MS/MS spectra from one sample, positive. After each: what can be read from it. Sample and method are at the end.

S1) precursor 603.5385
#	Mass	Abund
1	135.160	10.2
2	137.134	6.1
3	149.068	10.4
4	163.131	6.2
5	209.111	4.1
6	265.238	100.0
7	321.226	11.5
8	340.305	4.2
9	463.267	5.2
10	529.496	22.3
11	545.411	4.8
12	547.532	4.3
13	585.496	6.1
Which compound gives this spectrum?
Ion formula C39H71O4+; adduct and structure open. This scan alone may not settle the call. Much of the strong signal is not assigned to this ion. RT = 15.7 min

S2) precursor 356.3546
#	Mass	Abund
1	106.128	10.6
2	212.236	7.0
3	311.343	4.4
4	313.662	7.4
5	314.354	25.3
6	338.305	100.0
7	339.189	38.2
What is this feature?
Best ion formula, uncertain: C22H46NO2+. Much of the strong signal is not assigned to this ion. RT = 15.7 min

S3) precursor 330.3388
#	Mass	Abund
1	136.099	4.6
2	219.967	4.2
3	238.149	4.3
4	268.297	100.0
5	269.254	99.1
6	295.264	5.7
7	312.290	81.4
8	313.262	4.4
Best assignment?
Best ion formula, uncertain: C20H44NO2+. This scan alone may not settle the call. Much of the strong signal is not assigned to this ion. RT = 15.7 min

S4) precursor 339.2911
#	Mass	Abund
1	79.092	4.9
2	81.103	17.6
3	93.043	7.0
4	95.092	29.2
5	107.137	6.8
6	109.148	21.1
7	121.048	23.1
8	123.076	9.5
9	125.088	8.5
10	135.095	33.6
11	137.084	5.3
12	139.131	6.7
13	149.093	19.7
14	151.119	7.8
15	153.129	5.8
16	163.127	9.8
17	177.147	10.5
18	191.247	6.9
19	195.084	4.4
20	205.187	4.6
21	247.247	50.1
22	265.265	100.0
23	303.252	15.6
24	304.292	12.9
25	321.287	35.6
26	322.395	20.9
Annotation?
Ion formula C21H39O3+; adduct and structure open. This scan alone may not settle the call. Much of the strong signal is not assigned to this ion. RT = 15.8 min

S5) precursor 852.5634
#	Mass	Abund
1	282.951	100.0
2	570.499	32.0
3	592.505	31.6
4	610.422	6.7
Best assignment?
Best ion formula, uncertain: C43H83NO13P+. This scan alone may not settle the call. (p = 0.76). RT = 15.9 min.
Annotated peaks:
282.951: C6H4O11P+

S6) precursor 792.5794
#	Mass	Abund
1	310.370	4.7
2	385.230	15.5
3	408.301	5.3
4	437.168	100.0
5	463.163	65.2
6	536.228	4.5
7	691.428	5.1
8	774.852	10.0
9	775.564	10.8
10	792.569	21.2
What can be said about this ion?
Best ion formula, uncertain: C42H83NO10P+. This scan alone may not settle the call. Much of the strong signal is not assigned to this ion. RT = 15.9 min

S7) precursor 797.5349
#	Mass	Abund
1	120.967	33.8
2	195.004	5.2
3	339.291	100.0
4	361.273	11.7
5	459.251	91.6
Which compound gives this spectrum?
Best ion formula, uncertain: C42H79NaO10P+. RT = 15.9 min.
Annotated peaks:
195.004: C3H9NaO6P+
339.291: C21H39O3+
361.273: C21H38NaO3+
459.251: C21H41NaO7P+

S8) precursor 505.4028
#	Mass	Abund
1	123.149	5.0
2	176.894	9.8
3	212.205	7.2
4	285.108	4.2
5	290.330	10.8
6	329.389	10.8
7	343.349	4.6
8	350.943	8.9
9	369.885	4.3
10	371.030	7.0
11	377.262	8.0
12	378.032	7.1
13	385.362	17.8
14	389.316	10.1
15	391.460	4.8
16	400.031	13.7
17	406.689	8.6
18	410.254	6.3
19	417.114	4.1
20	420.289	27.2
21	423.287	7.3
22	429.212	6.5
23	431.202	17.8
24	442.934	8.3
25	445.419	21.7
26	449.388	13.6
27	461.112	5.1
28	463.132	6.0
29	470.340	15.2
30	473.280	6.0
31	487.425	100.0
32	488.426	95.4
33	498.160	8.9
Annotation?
Best ion formula, uncertain: C30H53N2O4+. This scan alone may not settle the call. Much of the strong signal is not assigned to this ion. RT = 16.0 min

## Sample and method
Sample origin: Homo sapiens
Instrument: LTQ Orbitrap Velos
Treatment: viral protein NSP8 plasmid
Material: cells
Time: 48 h
Strain: HEK293T
Study: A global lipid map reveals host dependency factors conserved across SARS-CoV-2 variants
